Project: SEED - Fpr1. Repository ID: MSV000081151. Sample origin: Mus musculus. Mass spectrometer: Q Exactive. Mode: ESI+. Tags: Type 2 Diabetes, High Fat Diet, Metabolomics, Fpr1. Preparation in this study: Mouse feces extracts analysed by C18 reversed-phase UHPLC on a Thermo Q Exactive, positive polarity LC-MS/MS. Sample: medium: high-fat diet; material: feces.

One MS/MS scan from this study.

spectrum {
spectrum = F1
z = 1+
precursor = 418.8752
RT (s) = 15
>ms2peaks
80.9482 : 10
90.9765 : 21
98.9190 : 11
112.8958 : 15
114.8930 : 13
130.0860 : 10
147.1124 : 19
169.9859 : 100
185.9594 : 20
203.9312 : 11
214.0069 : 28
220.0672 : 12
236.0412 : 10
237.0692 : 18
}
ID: Low-mass fragments fit 147.1124 C6H15N2O2+, 130.0860 C6H12NO2+.
